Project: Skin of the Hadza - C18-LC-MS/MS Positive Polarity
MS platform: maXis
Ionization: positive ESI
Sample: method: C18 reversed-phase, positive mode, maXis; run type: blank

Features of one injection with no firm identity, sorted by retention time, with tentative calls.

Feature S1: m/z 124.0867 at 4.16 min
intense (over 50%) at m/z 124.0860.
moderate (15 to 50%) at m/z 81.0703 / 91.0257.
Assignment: Best ion formula, uncertain: C6H10N3+. This scan alone may not settle the call.

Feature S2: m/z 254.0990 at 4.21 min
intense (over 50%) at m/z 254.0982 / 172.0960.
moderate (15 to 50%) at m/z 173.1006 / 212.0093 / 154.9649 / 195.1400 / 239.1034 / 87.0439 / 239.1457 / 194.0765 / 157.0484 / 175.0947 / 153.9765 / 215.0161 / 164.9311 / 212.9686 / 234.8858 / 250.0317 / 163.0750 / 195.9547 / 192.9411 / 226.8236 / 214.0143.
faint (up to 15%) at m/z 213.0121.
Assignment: Neutral losses: C2H4O2 to 194.0765. Fragments with one fitting formula: 87.0439 C4H7O2+. Formula: undetermined. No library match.

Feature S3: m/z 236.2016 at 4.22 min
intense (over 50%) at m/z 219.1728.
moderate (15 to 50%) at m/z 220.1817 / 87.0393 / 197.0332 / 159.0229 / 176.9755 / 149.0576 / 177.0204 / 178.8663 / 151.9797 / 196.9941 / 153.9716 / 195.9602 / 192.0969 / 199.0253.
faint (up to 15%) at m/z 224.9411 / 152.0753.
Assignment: Best ion formula, uncertain: C15H26NO+. This scan alone may not settle the call. Some main peaks are unassigned, so the spectrum may be mixed.

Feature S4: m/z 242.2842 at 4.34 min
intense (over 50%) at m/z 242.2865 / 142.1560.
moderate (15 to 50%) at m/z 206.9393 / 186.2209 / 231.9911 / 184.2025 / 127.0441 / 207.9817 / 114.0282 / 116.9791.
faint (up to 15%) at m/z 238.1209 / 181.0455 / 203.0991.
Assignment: Composition C16H36N+; not identified further. Some main peaks are unassigned, so the spectrum may be mixed.

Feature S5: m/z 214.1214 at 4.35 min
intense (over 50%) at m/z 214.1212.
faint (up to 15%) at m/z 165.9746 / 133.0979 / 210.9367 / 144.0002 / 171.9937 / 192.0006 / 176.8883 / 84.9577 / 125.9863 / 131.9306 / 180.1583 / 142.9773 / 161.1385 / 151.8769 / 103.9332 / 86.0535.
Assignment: Composition C12H17NNaO+; not identified further. This ion alone may not settle the call.

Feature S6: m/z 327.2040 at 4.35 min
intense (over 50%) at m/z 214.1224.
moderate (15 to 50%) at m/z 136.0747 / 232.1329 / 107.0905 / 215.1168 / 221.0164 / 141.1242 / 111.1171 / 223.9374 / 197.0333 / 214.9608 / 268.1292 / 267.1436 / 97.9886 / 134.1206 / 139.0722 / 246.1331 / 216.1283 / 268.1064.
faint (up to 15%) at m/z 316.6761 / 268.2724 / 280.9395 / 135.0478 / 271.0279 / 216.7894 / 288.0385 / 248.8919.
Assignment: Neutral losses: C3H9N to 268.1292. Fragments with one fitting formula: 111.1171 C8H15+. Tentative formulas, best first: C15H27N4O4+ (score 0.08, explains 54%). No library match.

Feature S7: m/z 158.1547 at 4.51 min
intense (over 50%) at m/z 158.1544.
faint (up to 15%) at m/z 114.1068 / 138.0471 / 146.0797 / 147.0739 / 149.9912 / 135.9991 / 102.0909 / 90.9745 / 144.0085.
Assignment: Best ion formula, uncertain: C9H20NO+. This scan alone may not settle the call.

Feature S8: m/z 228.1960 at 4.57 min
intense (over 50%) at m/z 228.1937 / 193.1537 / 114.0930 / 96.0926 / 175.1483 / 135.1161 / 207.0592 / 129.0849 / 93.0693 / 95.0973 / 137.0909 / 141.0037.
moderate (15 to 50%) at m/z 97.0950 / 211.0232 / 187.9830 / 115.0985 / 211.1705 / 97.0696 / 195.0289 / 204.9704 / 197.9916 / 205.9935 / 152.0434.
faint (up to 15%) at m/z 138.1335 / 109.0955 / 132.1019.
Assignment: Neutral losses: NH3 to 211.1705. Fragments with one fitting formula: 114.0930 C6H12NO+. Formula: undetermined. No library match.

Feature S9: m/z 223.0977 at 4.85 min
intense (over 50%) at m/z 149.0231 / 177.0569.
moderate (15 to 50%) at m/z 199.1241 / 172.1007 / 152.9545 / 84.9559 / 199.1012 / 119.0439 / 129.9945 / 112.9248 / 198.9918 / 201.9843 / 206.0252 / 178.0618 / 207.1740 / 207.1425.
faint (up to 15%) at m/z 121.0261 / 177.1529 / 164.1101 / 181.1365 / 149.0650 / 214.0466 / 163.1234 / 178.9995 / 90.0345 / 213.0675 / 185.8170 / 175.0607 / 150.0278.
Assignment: C12H15O4+; most likely C12H14O4 as [M+H]+. No structure assigned. Some main peaks are unassigned, so the spectrum may be mixed.

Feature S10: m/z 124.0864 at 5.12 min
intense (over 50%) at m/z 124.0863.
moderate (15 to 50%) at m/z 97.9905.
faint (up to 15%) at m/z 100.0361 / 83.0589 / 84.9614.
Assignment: Composition C6H10N3+; not identified further. This scan alone may not settle the call.

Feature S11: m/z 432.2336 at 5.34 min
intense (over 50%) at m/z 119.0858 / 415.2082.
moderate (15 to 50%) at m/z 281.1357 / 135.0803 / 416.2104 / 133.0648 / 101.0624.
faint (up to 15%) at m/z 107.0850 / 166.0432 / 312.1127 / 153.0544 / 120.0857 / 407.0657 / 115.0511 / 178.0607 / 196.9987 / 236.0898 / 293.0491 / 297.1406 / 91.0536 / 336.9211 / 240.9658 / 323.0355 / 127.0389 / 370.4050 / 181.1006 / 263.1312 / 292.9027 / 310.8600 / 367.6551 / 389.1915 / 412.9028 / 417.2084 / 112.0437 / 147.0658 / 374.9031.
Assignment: Neutral losses: NH3 to 415.2082. Tentative formulas, best first: C23H34N3O3S+ (score 0.59, explains 75%). Top candidate: [M+H]+ of C23H33N3O3S. Assuming C23H34N3O3S+: fragment formulas: 415.2082 C23H31N2O3S+, 389.1915 C21H29N2O3S+, 281.1357 C19H21S+, 178.0607 C8H8N3O2+, 166.0432 C7H8N3S+, 153.0544 C8H9O3+, 135.0803 C9H11O+, 133.0648 C9H9O+, 127.0389 C6H7O3+, 120.0857 C5H14NS+, 119.0858 C9H11+, 115.0511 C4H7N2O2+, 107.0850 C8H11+, 91.0536 C7H7+. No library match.

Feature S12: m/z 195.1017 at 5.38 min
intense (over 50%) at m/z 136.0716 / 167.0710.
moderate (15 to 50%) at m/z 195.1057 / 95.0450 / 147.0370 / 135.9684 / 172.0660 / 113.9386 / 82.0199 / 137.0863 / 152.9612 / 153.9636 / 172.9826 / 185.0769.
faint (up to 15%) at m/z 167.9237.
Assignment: Composition C11H15O3+; not identified further. This scan alone may not settle the call. Some main peaks are unassigned, so the spectrum may be mixed.

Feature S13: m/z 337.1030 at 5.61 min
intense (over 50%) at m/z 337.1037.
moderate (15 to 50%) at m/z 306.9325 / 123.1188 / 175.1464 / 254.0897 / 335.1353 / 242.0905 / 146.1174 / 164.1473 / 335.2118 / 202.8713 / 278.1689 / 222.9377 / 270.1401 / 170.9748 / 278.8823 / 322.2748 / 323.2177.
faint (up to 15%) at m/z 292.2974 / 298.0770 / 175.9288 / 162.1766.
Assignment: Best ion formula, uncertain: C18H18NaO5+. This ion alone may not settle the call. Some main peaks are unassigned, so the spectrum may be mixed.

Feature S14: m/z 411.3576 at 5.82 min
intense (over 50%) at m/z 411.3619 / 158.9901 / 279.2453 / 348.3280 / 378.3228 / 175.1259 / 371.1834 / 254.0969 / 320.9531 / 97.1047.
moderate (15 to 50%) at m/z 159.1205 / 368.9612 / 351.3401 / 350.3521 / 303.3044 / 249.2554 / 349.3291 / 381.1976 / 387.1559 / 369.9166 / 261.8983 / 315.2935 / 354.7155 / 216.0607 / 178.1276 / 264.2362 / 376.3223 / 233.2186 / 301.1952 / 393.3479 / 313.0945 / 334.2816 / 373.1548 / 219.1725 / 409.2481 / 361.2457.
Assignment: Neutral losses: H2O to 393.3479, H2O + NH3 to 376.3223. Formula: undetermined. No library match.

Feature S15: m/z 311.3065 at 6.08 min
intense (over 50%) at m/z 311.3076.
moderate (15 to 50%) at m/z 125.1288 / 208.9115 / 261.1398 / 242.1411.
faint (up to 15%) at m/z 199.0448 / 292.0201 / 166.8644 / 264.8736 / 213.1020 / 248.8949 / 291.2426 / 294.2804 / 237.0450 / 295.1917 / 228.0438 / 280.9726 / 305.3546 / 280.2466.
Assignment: Best ion formula, uncertain: C19H39N2O+. This scan alone may not settle the call.

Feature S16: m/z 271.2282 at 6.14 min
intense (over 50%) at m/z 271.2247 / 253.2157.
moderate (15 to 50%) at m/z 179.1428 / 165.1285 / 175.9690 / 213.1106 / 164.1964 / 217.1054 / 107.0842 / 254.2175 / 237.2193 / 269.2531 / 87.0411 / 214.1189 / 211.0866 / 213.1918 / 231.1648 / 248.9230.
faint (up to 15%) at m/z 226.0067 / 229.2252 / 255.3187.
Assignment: Tentative formulas, best first: C16H31O3+ (score 0.19, explains 7%). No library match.
